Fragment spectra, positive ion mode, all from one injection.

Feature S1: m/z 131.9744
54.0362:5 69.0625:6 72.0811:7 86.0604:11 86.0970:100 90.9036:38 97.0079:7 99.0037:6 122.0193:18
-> No confident match or formula. Retention time: 3.6 min.

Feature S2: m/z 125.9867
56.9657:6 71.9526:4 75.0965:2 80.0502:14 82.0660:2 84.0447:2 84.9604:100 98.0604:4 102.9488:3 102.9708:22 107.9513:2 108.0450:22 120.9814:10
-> Probably not a sample metabolite as such: calcium adduct ion, CaC3H4NO2+. Confidence 0.65. Retention time: 4.0 min.

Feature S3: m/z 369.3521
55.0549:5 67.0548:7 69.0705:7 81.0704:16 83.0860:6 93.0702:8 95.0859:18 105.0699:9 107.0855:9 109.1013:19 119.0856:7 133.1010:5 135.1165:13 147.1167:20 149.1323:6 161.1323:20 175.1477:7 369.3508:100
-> Tentatively 5-beta-cholestan-3-beta,6-beta-diol, CC(C)CCCC(C)C1CCC2C3CC(O)C4CC(O)CCC4(C)C3CCC12C or a related isomer (C27H48O2, [M+H-2H2O]+). Confidence 0.66. Retention time: 4.1 min.
Chance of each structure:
- 0.30 Cholesterol, CC(C)CCCC(C)C1CCC2C3CC=C4CC(O)CCC4(C)C3CCC12C as [M+H-H2O]+
- 0.05 5-beta-cholestan-3-beta,6-beta-diol, CC(C)CCCC(C)C1CCC2C3CC(O)C4CC(O)CCC4(C)C3CCC12C as [M+H-2H2O]+
- 0.65 none of these
Annotated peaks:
- m/z 55.0549 C4H7+
- m/z 67.0548 C5H7+
- m/z 69.0705 C5H9+
- m/z 81.0704 C6H9+
- m/z 83.0860 C6H11+
- m/z 93.0702 C7H9+
- m/z 95.0859 C7H11+
- m/z 105.0699 C8H9+
- m/z 107.0855 C8H11+
- m/z 109.1013 C8H13+
- m/z 119.0856 C9H11+
- m/z 133.1010 C10H13+
- m/z 135.1165 C10H15+
- m/z 147.1167 C11H15+
- m/z 149.1323 C11H17+
- m/z 161.1323 C12H17+
- m/z 369.3508 precursor

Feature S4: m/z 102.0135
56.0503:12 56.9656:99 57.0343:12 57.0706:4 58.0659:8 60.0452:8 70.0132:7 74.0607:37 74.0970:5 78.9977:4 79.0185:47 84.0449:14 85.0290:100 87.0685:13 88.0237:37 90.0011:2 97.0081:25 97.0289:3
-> Unassigned. Retention time: 4.2 min.

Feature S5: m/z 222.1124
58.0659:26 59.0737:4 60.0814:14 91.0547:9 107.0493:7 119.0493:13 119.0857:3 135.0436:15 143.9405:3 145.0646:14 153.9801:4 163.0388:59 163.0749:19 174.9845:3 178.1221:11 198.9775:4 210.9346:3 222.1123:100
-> Composition C12H16NO3+; not identified further. This scan alone may not settle the call. Confidence 0.98. Retention time: 4.4 min.
Annotated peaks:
- m/z 58.0659 C3H8N+
- m/z 60.0814 C3H10N+
- m/z 91.0547 C7H7+
- m/z 107.0493 C7H7O+
- m/z 119.0493 C8H7O+
- m/z 119.0857 C9H11+
- m/z 135.0436 C8H7O2+
- m/z 145.0646 C10H9O+
- m/z 163.0388 C9H7O3+
- m/z 222.1123 precursor

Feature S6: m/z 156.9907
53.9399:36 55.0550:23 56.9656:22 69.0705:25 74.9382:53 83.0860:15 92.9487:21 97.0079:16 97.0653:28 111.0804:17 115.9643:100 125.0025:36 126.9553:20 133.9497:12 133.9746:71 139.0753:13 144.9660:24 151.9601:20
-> Likely inorganic or metal-containing ion. Confidence 0.80. Retention time: 4.5 min.

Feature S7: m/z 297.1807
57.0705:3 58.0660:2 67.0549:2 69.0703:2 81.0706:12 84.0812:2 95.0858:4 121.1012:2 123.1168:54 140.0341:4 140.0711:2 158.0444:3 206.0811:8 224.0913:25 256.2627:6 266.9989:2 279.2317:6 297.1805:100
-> Tentative composition C15H25N2O4+. Confidence 0.59. Retention time: 4.5 min.
Annotated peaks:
- m/z 57.0705 C4H9+
- m/z 67.0549 C5H7+
- m/z 69.0703 C5H9+
- m/z 81.0706 C6H9+
- m/z 84.0812 C5H10N+
- m/z 95.0858 C7H11+
- m/z 123.1168 C9H15+
- m/z 140.0341 C6H6NO3+
- m/z 297.1805 precursor

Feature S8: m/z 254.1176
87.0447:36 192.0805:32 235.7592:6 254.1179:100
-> Composition C16H16NO2+; not identified further. This scan alone may not settle the call. Retention time: 4.9 min.

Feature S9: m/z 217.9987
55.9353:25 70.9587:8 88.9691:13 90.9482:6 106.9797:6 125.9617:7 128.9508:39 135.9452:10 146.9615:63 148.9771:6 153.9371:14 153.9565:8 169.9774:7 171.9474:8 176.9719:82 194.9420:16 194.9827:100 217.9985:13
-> Likely inorganic or metal-containing ion. Confidence 0.80. Retention time: 5.1 min.

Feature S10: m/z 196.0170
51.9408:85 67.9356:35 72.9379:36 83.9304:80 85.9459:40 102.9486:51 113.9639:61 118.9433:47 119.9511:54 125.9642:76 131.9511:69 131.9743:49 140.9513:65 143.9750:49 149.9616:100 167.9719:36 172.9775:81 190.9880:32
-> Likely inorganic or metal-containing ion. Confidence 0.80. Retention time: 5.2 min.

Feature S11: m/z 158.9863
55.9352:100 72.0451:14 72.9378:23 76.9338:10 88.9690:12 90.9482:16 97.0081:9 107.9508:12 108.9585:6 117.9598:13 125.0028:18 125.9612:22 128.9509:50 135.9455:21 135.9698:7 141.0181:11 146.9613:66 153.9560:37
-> Likely inorganic or metal-containing ion. Confidence 0.80. Retention time: 5.2 min.

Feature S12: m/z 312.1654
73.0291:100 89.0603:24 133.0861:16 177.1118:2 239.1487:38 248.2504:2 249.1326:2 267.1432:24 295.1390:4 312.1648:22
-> Likely formula C12H22O8 ([M+NH4]+, ion C12H26NO8+). Likely class: Carboxylic acids and derivatives. Confidence 0.74. Retention time: 5.3 min.
Chance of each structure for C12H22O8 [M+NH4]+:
- 0.18 O=COCCOCCOCCOCCOCCOC=O (in silico)
- 0.82 none of these
Annotated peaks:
- m/z 73.0291 C3H5O2+
- m/z 89.0603 C4H9O2+
- m/z 133.0861 C6H13O3+
- m/z 295.1390 C12H23O8+
- m/z 312.1648 precursor

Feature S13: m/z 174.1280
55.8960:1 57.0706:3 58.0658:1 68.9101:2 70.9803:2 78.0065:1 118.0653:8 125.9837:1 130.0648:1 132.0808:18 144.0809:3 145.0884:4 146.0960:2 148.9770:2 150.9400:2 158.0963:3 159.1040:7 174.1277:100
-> [M+H]+ of C12H15N; best candidate, uncertain: 2,2,4-Trimethyl-1,2-dihydroquinoline, CC1=CC(C)(C)Nc2ccccc21. Likely class: Quinolines and derivatives. Confidence 0.51. Retention time: 5.4 min.
Chance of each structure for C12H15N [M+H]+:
- 0.51 2,2,4-Trimethyl-1,2-dihydroquinoline, CC1=CC(C)(C)Nc2ccccc21
- 0.49 none of these
Annotated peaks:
- m/z 57.0706 C4H9+
- m/z 58.0658 C3H8N+
- m/z 118.0653 C8H8N+
- m/z 130.0648 C9H8N+
- m/z 132.0808 C9H10N+
- m/z 144.0809 C10H10N+
- m/z 145.0884 C10H11N+•
- m/z 158.0963 C11H12N+
- m/z 159.1040 C11H13N+•
- m/z 174.1277 precursor

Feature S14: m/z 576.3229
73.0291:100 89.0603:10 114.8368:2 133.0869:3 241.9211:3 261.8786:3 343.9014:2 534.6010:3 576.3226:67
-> Likely formula C24H46O14 ([M+NH4]+, ion C24H50NO14+). Likely class: Carboxylic acids and derivatives. Confidence 0.75. Retention time: 5.5 min.
Chance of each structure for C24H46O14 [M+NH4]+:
- 0.14 O=COCCOCCOCCOCCOCCOCCOCCOCCOCCOCCOCCOC=O (in silico)
- 0.12 O=C(O)CCOCCOCCOCCOCCOCCOCCOCCOCCOCCOCCC(=O)O
- 0.74 none of these
Annotated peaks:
- m/z 73.0291 C3H5O2+
- m/z 89.0603 C4H9O2+
- m/z 576.3226 precursor

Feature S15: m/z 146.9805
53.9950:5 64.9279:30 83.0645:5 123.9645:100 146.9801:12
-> Likely inorganic or metal-containing ion. Confidence 0.65. Retention time: 5.9 min.

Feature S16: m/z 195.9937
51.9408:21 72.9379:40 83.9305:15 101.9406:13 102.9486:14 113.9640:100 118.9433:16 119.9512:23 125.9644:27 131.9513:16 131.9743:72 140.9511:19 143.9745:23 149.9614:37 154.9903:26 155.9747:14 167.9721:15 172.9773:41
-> Likely inorganic or metal-containing ion. Confidence 0.80. Retention time: 6.1 min.

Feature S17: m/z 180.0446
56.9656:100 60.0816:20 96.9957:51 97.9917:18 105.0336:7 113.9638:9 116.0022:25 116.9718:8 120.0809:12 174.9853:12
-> Not annotated. Retention time: 6.3 min.

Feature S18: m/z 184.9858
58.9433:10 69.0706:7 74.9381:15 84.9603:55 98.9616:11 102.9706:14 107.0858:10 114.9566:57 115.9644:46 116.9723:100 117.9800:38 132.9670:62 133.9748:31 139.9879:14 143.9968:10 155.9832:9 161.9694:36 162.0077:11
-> Likely inorganic or metal-containing ion. Confidence 0.80. Retention time: 6.5 min.

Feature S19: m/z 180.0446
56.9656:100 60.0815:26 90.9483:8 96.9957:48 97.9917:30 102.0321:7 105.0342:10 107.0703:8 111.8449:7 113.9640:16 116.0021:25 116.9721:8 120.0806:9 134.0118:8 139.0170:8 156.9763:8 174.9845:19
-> No confident match or formula. Retention time: 6.9 min.

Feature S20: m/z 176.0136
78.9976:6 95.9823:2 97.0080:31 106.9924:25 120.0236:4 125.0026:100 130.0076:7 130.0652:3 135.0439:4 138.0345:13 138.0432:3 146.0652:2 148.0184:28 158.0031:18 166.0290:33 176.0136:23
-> Losses from the precursor: H2O to 158.0031, CO to 148.0184. Retention time: 8.3 min.

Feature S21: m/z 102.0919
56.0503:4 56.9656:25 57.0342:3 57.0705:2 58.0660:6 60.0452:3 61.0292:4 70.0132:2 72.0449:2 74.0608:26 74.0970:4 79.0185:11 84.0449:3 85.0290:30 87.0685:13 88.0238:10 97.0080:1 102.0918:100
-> Tentative composition C5H12NO+. Retention time: 9.4 min.

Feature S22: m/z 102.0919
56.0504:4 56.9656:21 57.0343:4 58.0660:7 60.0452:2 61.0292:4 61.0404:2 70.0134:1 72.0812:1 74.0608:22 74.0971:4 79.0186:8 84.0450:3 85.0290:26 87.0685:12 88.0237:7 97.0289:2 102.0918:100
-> Tentative composition C5H12NO+. Retention time: 10.2 min.

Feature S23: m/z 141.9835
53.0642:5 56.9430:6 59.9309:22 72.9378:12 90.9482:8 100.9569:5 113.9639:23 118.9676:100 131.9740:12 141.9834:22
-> Likely inorganic or metal-containing ion. Confidence 0.80. Retention time: 10.9 min.

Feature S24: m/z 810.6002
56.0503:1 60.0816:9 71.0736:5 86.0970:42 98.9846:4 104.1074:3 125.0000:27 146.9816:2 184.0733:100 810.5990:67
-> No confident match or formula. Retention time: 11.2 min.

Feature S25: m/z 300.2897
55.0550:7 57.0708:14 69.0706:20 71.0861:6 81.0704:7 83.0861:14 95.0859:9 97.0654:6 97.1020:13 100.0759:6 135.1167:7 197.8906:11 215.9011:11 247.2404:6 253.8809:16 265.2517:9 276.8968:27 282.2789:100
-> Composition C18H38NO2+; not identified further. Retention time: 11.3 min.

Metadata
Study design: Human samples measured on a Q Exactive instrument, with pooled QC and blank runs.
Sample: run type: blank; method: Q Exactive
Study: data grenoble-08-06-2020-blabla
Accession: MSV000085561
